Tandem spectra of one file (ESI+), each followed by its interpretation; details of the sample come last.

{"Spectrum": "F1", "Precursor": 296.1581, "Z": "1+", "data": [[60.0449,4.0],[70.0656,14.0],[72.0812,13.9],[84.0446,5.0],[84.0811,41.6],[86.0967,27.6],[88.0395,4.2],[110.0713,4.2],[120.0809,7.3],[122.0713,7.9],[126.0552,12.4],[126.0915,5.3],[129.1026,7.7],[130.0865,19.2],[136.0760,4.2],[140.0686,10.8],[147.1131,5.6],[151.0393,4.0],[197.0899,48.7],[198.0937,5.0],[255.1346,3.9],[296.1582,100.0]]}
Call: Likely formula C12H23N3O4 ([M+Na]+, ion C12H23N3NaO4+). Confidence 0.74. It comes off at 0.9 min.
Fragment ions: 296.1582 C12H23N3NaO4+ precursor; 255.1346 C12H19N2O4+ loss of H4NNa; 197.0899 C7H14N2NaO3+ loss of C5H9NO; 151.0393 C8H7O3+ loss of C4H16N3NaO; 147.1131 C6H15N2O2+ loss of C6H8NNaO2; 140.0686 C5H11NNaO2+ loss of C7H12N2O2; 136.0760 C8H10NO+ loss of C4H13N2NaO3; 130.0865 C6H12NO2+ loss of C6H11N2NaO2; 129.1026 C6H13N2O+ loss of C6H10NNaO3; 126.0915 C7H12NO+ loss of C5H11N2NaO3; 126.0552 C6H8NO2+ loss of C6H15N2NaO2; 122.0713 C6H8N3+ loss of C6H15NaO4; 110.0713 C5H8N3+ loss of C7H15NaO4; 88.0395 C3H6NO2+; 86.0967 C5H12N+; 84.0811 C5H10N+; 84.0446 C4H6NO+; 72.0812 C4H10N+; 70.0656 C4H8N+; 60.0449 C2H6NO+

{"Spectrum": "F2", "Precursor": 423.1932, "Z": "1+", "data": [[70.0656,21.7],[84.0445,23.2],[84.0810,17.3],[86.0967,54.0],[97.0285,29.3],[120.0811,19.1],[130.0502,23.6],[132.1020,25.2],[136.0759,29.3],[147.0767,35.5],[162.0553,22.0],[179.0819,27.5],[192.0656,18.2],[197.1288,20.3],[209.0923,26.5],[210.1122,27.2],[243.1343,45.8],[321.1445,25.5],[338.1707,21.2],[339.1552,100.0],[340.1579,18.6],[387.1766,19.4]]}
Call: Small ions: 147.0767 C5H11N2O3+, 130.0502 C5H8NO3+, 86.0967 C5H12N+, 84.0810 C5H10N+, 84.0445 C4H6NO+, 70.0656 C4H8N+. Often a marker: 86.0967 (leucine or isoleucine immonium), 84.0810 (lysine or pipecolate immonium), 84.0445 (glutamate or glutamine fragment); isomers are possible. Formula: undetermined. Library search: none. It comes off at 0.9 min.

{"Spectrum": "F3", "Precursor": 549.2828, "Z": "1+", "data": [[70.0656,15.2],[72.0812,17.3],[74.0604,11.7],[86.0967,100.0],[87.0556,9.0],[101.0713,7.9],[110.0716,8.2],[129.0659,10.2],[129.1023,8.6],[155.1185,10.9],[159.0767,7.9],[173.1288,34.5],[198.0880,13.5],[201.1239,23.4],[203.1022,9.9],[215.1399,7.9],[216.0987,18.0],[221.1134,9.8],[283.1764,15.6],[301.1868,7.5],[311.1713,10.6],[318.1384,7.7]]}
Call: Small ions: 159.0767 C6H11N2O3+, 155.1185 C8H15N2O+, 129.0659 C5H9N2O2+, 101.0713 C4H9N2O+, 87.0556 C3H7N2O+, 86.0967 C5H12N+, 74.0604 C3H8NO+, 72.0812 C4H10N+, 70.0656 C4H8N+. Often a marker: 86.0967 (leucine or isoleucine immonium), 70.0656 (proline immonium); isomers are possible. Formula: undetermined. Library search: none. It comes off at 0.9 min.

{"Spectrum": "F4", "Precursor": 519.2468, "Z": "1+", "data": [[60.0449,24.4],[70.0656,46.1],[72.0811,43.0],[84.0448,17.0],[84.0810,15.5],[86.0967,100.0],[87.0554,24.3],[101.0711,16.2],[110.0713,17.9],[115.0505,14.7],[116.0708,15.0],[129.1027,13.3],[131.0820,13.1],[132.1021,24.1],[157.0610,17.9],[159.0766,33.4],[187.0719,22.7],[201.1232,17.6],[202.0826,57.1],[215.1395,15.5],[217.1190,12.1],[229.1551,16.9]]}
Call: Small ions: 159.0766 C6H11N2O3+, 157.0610 C6H9N2O3+, 129.1027 C6H13N2O+, 116.0708 C5H10NO2+, 115.0505 C4H7N2O2+, 110.0713 C5H8N3+, 101.0711 C4H9N2O+, 87.0554 C3H7N2O+, 86.0967 C5H12N+, 84.0810 C5H10N+, 84.0448 C4H6NO+, 72.0811 C4H10N+, 70.0656 C4H8N+, 60.0449 C2H6NO+. Often a marker: 110.0713 (histidine immonium), 86.0967 (leucine or isoleucine immonium), 84.0810 (lysine or pipecolate immonium); isomers are possible. Formula: undetermined. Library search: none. It comes off at 0.9 min.

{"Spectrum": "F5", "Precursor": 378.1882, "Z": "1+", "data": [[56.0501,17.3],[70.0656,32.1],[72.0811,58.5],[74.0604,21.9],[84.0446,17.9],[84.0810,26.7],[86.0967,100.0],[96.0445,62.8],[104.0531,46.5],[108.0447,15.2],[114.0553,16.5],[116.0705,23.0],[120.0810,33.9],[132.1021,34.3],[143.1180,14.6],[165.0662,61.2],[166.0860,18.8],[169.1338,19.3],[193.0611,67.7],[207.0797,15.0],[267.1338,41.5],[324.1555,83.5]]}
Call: Precursor loses 3 H2O to 324.1555. Small ions: 116.0705 C5H10NO2+, 114.0553 C5H8NO2+, 108.0447 C6H6NO+, 86.0967 C5H12N+, 84.0810 C5H10N+, 84.0446 C4H6NO+, 74.0604 C3H8NO+, 72.0811 C4H10N+, 70.0656 C4H8N+, 56.0501 C3H6N+. Often a marker: 86.0967 (leucine or isoleucine immonium), 84.0810 (lysine or pipecolate immonium), 84.0446 (glutamate or glutamine fragment); isomers are possible. Formula: undetermined. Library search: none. It comes off at 0.9 min.

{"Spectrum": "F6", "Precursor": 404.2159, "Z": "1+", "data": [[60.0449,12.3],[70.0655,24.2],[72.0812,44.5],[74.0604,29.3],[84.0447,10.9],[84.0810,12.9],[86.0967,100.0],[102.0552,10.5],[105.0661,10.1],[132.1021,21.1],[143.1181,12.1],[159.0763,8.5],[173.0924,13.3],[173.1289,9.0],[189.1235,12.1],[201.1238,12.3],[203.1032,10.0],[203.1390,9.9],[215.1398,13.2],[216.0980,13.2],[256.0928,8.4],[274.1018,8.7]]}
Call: Small ions: 159.0763 C6H11N2O3+, 105.0661 C3H9N2O2+, 102.0552 C4H8NO2+, 86.0967 C5H12N+, 84.0810 C5H10N+, 84.0447 C4H6NO+, 74.0604 C3H8NO+, 72.0812 C4H10N+, 70.0655 C4H8N+, 60.0449 C2H6NO+. Often a marker: 86.0967 (leucine or isoleucine immonium), 70.0655 (proline immonium); isomers are possible. Candidate ion formulas, none certain: C21H30N3O5+ (score 0.21, explains 96%). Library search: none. It comes off at 0.9 min.

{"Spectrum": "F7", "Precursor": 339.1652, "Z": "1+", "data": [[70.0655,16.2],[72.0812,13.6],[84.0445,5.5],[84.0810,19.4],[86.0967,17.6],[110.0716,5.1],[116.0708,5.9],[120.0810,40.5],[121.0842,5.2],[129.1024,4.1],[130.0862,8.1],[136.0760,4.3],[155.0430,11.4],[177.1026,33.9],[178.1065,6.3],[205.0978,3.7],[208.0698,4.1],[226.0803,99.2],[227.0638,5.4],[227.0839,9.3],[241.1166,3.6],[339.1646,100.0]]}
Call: Likely formula C13H24N4O5 ([M+Na]+, ion C13H24N4NaO5+). Confidence 0.74. It comes off at 0.9 min.
Fragment ions: 339.1646 C13H24N4NaO5+ precursor; 227.0638 C7H12N2NaO5+ loss of C6H12N2; 226.0803 C7H13N3NaO4+ loss of C6H11NO; 208.0698 C7H11N3NaO3+ loss of C6H13NO2; 177.1026 C10H13N2O+ loss of C3H11N2NaO4; 155.0430 C4H8N2NaO3+ loss of C9H16N2O2; 136.0760 C8H10NO+; 130.0862 C6H12NO2+; 129.1024 C6H13N2O+; 116.0708 C5H10NO2+; 110.0716 C5H8N3+; 86.0967 C5H12N+; 84.0810 C5H10N+; 84.0445 C4H6NO+; 72.0812 C4H10N+; 70.0655 C4H8N+

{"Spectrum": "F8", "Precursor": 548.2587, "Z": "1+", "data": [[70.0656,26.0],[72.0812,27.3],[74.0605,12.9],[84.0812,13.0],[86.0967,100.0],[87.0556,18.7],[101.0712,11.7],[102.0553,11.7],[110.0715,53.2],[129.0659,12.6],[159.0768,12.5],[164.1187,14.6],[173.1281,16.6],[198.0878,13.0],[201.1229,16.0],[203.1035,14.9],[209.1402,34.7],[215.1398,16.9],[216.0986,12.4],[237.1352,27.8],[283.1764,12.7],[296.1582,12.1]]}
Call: Best ion formula, uncertain: C22H38N5O11+. A better scan would help confirm this. Confidence 0.55. It comes off at 0.9 min.
Fragment ions: 237.1352 C11H17N4O2+; 216.0986 C8H14N3O4+; 215.1398 C10H19N2O3+; 209.1402 C10H17N4O+; 203.1035 C8H15N2O4+; 201.1229 C9H17N2O3+; 198.0878 C8H12N3O3+; 173.1281 C8H17N2O2+; 164.1187 C9H14N3+; 159.0768 C6H11N2O3+; 129.0659 C5H9N2O2+; 110.0715 C5H8N3+; 102.0553 C4H8NO2+; 101.0712 C4H9N2O+; 87.0556 C3H7N2O+; 86.0967 C5H12N+; 84.0812 C5H10N+; 74.0605 C3H8NO+; 72.0812 C4H10N+; 70.0656 C4H8N+

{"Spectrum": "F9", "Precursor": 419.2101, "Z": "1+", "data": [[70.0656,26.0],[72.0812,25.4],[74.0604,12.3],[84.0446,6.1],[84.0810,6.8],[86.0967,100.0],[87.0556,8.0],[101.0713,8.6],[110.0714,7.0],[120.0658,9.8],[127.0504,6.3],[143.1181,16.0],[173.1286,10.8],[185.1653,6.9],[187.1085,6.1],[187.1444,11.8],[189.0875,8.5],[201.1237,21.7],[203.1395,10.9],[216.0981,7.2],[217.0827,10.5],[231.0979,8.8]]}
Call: Small ions: 127.0504 C5H7N2O2+, 101.0713 C4H9N2O+, 87.0556 C3H7N2O+, 86.0967 C5H12N+, 84.0810 C5H10N+, 84.0446 C4H6NO+, 74.0604 C3H8NO+, 72.0812 C4H10N+, 70.0656 C4H8N+. Often a marker: 86.0967 (leucine or isoleucine immonium), 70.0656 (proline immonium); isomers are possible. Formula: undetermined. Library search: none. It comes off at 0.8 min.

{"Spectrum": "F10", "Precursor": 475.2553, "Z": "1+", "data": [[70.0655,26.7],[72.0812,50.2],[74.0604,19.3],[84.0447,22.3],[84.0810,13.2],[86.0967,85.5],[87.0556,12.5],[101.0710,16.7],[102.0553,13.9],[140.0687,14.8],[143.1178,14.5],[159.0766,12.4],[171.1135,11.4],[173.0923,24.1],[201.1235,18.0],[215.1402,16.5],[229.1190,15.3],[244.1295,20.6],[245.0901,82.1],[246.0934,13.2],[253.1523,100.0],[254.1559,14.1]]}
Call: Small ions: 159.0766 C6H11N2O3+, 102.0553 C4H8NO2+, 101.0710 C4H9N2O+, 87.0556 C3H7N2O+, 86.0967 C5H12N+, 84.0810 C5H10N+, 84.0447 C4H6NO+, 74.0604 C3H8NO+, 72.0812 C4H10N+, 70.0655 C4H8N+. Often a marker: 86.0967 (leucine or isoleucine immonium), 84.0447 (glutamate or glutamine fragment), 70.0655 (proline immonium); isomers are possible. Formula: undetermined. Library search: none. It comes off at 1.0 min.

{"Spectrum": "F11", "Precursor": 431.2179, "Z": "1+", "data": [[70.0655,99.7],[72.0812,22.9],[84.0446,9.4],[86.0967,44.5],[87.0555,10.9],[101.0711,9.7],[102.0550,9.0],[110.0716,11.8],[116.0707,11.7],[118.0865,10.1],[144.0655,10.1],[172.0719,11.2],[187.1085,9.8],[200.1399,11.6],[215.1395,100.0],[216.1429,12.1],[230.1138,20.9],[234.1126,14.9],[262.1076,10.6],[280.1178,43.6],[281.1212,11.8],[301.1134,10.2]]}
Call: Small ions: 144.0655 C6H10NO3+, 118.0865 C5H12NO2+, 116.0707 C5H10NO2+, 102.0550 C4H8NO2+, 101.0711 C4H9N2O+, 87.0555 C3H7N2O+, 86.0967 C5H12N+, 84.0446 C4H6NO+, 72.0812 C4H10N+, 70.0655 C4H8N+. Often a marker: 86.0967 (leucine or isoleucine immonium), 70.0655 (proline immonium); isomers are possible. Formula: undetermined. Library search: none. It comes off at 0.9 min.

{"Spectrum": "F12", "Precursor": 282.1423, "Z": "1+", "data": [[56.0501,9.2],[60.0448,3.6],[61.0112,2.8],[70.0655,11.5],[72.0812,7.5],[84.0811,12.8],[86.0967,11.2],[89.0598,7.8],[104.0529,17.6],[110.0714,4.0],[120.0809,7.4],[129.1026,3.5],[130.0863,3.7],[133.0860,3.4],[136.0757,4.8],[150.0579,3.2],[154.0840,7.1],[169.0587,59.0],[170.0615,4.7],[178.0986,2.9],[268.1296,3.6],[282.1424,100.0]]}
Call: Likely formula C11H21N3O4 ([M+Na]+, ion C11H21N3NaO4+). Confidence 0.78. It comes off at 0.8 min.
Fragment ions: 282.1424 C11H21N3NaO4+ precursor; 178.0986 C9H12N3O+ loss of C2H9NaO3; 169.0587 C5H10N2NaO3+ loss of C6H11NO; 154.0840 C6H13NNaO2+ loss of C5H8N2O2; 136.0757 C8H10NO+ loss of C3H11N2NaO3; 133.0860 C6H13O3+ loss of C5H8N3NaO; 130.0863 C6H12NO2+ loss of C5H9N2NaO2; 129.1026 C6H13N2O+ loss of C5H8NNaO3; 110.0714 C5H8N3+ loss of C6H13NaO4; 89.0598 C4H9O2+ loss of C7H12N3NaO2; 86.0967 C5H12N+ loss of C6H9N2NaO4; 84.0811 C5H10N+ loss of C6H11N2NaO4; 72.0812 C4H10N+; 70.0655 C4H8N+; 60.0448 C2H6NO+; 56.0501 C3H6N+

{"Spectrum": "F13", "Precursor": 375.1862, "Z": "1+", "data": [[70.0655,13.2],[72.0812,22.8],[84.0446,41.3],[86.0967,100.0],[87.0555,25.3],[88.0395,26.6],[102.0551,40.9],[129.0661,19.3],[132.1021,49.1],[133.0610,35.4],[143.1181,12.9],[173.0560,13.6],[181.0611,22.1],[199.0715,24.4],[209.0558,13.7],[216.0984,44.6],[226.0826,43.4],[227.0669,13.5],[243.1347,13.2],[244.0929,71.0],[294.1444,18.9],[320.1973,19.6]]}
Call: Tentatively Asn-Glu-Ile, CCC(C)C(NC(=O)C(CCC(=O)O)NC(=O)C(N)CC(N)=O)C(=O)O or a related isomer (C15H26N4O7, [M+H]+). Confidence 0.52. It comes off at 0.9 min.
Fragment ions: 294.1444 C14H20N3O4+ loss of CH7NO3; 244.0929 C9H14N3O5+ loss of C6H13NO2; 243.1347 C11H19N2O4+ loss of C4H8N2O3; 227.0669 C9H11N2O5+ loss of C6H16N2O2; 226.0826 C9H12N3O4+ loss of C6H15NO3; 216.0984 C8H14N3O4+ loss of C7H13NO3; 199.0715 C8H11N2O4+ loss of C7H16N2O3; 181.0611 C8H9N2O3+ loss of C7H18N2O4; 173.0560 C6H9N2O4+; 143.1181 C7H15N2O+; 133.0610 C4H9N2O3+; 132.1021 C6H14NO2+; 129.0661 C5H9N2O2+; 102.0551 C4H8NO2+; 88.0395 C3H6NO2+; 87.0555 C3H7N2O+; 86.0967 C5H12N+; 84.0446 C4H6NO+; 72.0812 C4H10N+; 70.0655 C4H8N+
Possible structures for C15H26N4O7 [M+H]+ (probability): Asn-Glu-Ile, CCC(C)C(NC(=O)C(CCC(=O)O)NC(=O)C(N)CC(N)=O)C(=O)O, p=34%; Asn-Glu-Leu, CC(C)CC(NC(=O)C(CCC(=O)O)NC(=O)C(N)CC(N)=O)C(=O)O, p=3%; none of these, p=63%

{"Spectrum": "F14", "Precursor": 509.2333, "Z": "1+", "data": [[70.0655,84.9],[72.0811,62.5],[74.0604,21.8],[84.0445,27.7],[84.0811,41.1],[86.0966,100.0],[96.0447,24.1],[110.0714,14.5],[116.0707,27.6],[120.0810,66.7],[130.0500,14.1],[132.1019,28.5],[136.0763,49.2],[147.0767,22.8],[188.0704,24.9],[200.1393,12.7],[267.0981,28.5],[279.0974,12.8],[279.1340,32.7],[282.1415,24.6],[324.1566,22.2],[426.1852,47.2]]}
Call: Small ions: 147.0767 C5H11N2O3+, 136.0763 C8H10NO+, 130.0500 C5H8NO3+, 116.0707 C5H10NO2+, 96.0447 C5H6NO+, 86.0966 C5H12N+, 84.0811 C5H10N+, 84.0445 C4H6NO+, 74.0604 C3H8NO+, 72.0811 C4H10N+, 70.0655 C4H8N+. Often a marker: 136.0763 (tyrosine immonium), 86.0966 (leucine or isoleucine immonium), 84.0811 (lysine or pipecolate immonium); isomers are possible. Candidate ion formulas, none certain: C21H37N2O12+ (score 0.33, explains 97%). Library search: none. It comes off at 1.0 min.

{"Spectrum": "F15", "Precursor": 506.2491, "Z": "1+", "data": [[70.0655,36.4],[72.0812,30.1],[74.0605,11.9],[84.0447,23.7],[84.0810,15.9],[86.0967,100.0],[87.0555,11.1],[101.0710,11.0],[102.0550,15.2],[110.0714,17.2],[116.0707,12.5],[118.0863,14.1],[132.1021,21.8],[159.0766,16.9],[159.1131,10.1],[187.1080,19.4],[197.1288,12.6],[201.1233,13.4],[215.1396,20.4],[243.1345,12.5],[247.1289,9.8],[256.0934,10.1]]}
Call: Small ions: 159.0766 C6H11N2O3+, 118.0863 C5H12NO2+, 116.0707 C5H10NO2+, 102.0550 C4H8NO2+, 101.0710 C4H9N2O+, 87.0555 C3H7N2O+, 86.0967 C5H12N+, 84.0810 C5H10N+, 84.0447 C4H6NO+, 74.0605 C3H8NO+, 72.0812 C4H10N+, 70.0655 C4H8N+. Often a marker: 86.0967 (leucine or isoleucine immonium), 84.0810 (lysine or pipecolate immonium), 84.0447 (glutamate or glutamine fragment); isomers are possible. Candidate ion formulas, none certain: C25H36N3O8+ (score 0.11, explains 100%). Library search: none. It comes off at 0.8 min.

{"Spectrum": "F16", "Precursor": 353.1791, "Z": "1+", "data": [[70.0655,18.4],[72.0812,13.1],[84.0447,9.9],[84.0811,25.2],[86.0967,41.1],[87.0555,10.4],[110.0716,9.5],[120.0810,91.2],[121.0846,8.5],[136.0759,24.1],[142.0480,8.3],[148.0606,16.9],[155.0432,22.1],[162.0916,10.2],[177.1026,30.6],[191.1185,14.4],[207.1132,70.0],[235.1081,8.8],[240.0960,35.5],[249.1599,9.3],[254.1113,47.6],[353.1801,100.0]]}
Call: Likely formula C14H26N4O5 ([M+Na]+, ion C14H26N4NaO5+). This ion alone may not settle the call. Confidence 0.79. It comes off at 0.9 min.
Fragment ions: 353.1801 C14H26N4NaO5+ precursor; 254.1113 C9H17N3NaO4+ loss of C5H9NO; 240.0960 C8H15N3NaO4+ loss of C6H11NO; 235.1081 C12H15N2O3+ loss of C2H11N2NaO2; 207.1132 C11H15N2O2+ loss of C3H11N2NaO3; 191.1185 C11H15N2O+ loss of C3H11N2NaO4; 177.1026 C10H13N2O+ loss of C4H13N2NaO4; 162.0916 C10H12NO+ loss of C4H14N3NaO4; 155.0432 C4H8N2NaO3+ loss of C10H18N2O2; 148.0606 C5H10NO4+; 142.0480 C4H9NNaO3+; 136.0759 C8H10NO+; 110.0716 C5H8N3+; 87.0555 C3H7N2O+; 86.0967 C5H12N+; 84.0811 C5H10N+; 84.0447 C4H6NO+; 72.0812 C4H10N+; 70.0655 C4H8N+

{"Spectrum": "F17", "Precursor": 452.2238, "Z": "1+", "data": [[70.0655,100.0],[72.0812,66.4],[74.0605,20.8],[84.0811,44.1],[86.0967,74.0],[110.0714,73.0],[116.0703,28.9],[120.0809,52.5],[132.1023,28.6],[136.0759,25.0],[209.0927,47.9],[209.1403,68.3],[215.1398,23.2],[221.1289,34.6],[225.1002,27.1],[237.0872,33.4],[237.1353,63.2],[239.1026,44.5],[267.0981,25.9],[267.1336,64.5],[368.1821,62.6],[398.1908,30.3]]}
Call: Precursor loses 3 H2O to 398.1908. Small ions: 132.1023 C6H14NO2+, 116.0703 C5H10NO2+, 86.0967 C5H12N+, 84.0811 C5H10N+, 74.0605 C3H8NO+, 72.0812 C4H10N+, 70.0655 C4H8N+. Often a marker: 86.0967 (leucine or isoleucine immonium), 84.0811 (lysine or pipecolate immonium), 70.0655 (proline immonium); isomers are possible. Formula: undetermined. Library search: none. It comes off at 0.9 min.

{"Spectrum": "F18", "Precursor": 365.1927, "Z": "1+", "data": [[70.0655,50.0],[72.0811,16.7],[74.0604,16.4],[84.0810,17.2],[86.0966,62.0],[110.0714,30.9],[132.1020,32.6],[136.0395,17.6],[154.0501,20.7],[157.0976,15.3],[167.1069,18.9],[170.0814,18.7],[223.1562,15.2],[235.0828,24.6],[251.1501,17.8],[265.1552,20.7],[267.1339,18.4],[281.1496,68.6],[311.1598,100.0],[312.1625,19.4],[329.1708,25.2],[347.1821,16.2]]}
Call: Likely formula C15H28N2O8 ([M+H]+, ion C15H29N2O8+). Confidence 0.76. It comes off at 0.8 min.
Fragment ions: 347.1821 C15H27N2O7+ loss of H2O; 329.1708 C15H25N2O6+ loss of 2 H2O; 311.1598 C15H23N2O5+ loss of 3 H2O; 281.1496 C14H21N2O4+ loss of CH8O4; 267.1339 C13H19N2O4+ loss of C2H10O4; 265.1552 C14H21N2O3+ loss of CH8O5; 251.1501 C11H23O6+ loss of C4H6N2O2; 235.0828 C9H15O7+ loss of C6H14N2O; 223.1562 C13H21NO2+•; 170.0814 C8H12NO3+ loss of C7H17NO5; 167.1069 C10H15O2+ loss of C5H14N2O6; 157.0976 C7H13N2O2+; 154.0501 C7H8NO3+; 136.0395 C7H6NO2+; 132.1020 C6H14NO2+; 86.0966 C5H12N+; 84.0810 C5H10N+; 74.0604 C3H8NO+; 72.0811 C4H10N+; 70.0655 C4H8N+

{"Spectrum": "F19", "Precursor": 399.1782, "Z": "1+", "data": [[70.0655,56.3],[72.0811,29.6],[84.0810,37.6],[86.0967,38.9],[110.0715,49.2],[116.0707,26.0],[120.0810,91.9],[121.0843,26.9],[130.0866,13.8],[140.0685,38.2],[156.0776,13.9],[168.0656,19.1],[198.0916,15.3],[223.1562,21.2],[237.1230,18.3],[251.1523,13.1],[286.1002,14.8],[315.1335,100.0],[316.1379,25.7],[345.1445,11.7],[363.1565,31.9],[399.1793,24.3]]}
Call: Precursor loses 2 H2O to 363.1565. Small ions: 130.0866 C6H12NO2+, 116.0707 C5H10NO2+, 86.0967 C5H12N+, 84.0810 C5H10N+, 72.0811 C4H10N+, 70.0655 C4H8N+. Often a marker: 86.0967 (leucine or isoleucine immonium), 84.0810 (lysine or pipecolate immonium), 70.0655 (proline immonium); isomers are possible. Formula: undetermined. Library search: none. It comes off at 0.8 min.

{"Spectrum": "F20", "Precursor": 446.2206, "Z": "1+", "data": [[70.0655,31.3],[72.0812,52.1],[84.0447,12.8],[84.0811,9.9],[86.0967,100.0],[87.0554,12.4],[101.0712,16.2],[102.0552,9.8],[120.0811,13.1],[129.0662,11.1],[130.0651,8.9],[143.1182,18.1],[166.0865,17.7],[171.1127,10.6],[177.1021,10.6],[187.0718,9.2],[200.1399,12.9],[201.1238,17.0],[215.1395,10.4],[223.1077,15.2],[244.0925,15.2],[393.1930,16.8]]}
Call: Small ions: 130.0651 C9H8N+, 102.0552 C4H8NO2+, 101.0712 C4H9N2O+, 87.0554 C3H7N2O+, 86.0967 C5H12N+, 84.0811 C5H10N+, 84.0447 C4H6NO+, 72.0812 C4H10N+, 70.0655 C4H8N+. Often a marker: 86.0967 (leucine or isoleucine immonium), 70.0655 (proline immonium); isomers are possible. Formula: undetermined. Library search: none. It comes off at 1.0 min.

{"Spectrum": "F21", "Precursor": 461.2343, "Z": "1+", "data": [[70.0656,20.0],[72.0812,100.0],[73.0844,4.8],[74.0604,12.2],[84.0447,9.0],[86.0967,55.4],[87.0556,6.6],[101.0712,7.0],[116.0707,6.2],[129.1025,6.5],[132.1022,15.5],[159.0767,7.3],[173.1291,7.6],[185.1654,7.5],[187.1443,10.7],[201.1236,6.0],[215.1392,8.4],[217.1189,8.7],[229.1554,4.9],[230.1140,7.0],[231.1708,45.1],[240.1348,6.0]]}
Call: Small ions: 159.0767 C6H11N2O3+, 132.1022 C6H14NO2+, 129.1025 C6H13N2O+, 116.0707 C5H10NO2+, 101.0712 C4H9N2O+, 87.0556 C3H7N2O+, 86.0967 C5H12N+, 84.0447 C4H6NO+, 74.0604 C3H8NO+, 72.0812 C4H10N+, 70.0656 C4H8N+. Often a marker: 86.0967 (leucine or isoleucine immonium), 70.0656 (proline immonium); isomers are possible. Formula: undetermined. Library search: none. It comes off at 0.9 min.

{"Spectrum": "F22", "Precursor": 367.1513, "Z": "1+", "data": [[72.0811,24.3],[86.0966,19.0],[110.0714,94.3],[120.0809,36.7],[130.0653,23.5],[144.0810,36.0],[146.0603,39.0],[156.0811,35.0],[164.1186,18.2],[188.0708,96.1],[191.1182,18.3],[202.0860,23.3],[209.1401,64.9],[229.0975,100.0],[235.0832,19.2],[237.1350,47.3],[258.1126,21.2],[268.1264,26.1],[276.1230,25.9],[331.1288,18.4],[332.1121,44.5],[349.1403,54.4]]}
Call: Likely formula C17H22N2O7 ([M+H]+, ion C17H23N2O7+). A better scan would help confirm this. Confidence 0.72. It comes off at 0.9 min.
Fragment ions: 349.1403 C17H21N2O6+ loss of H2O; 332.1121 C17H18NO6+ loss of H2O + NH3; 331.1288 C17H19N2O5+ loss of 2 H2O; 276.1230 C15H18NO4+ loss of C2H5NO3; 258.1126 C15H16NO3+ loss of C2H7NO4; 237.1350 C13H19NO3+•; 235.0832 C12H13NO4+•; 229.0975 C13H13N2O2+ loss of C4H10O5; 209.1401 C12H19NO2+•; 202.0860 C12H12NO2+ loss of C5H11NO5; 191.1182 C11H15N2O+ loss of C6H8O6; 188.0708 C11H10NO2+ loss of C6H13NO5; 156.0811 C11H10N+; 146.0603 C9H8NO+; 144.0810 C10H10N+; 130.0653 C9H8N+; 86.0966 C5H12N+; 72.0811 C4H10N+

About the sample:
Source: Mus musculus
MS platform: Q Exactive
This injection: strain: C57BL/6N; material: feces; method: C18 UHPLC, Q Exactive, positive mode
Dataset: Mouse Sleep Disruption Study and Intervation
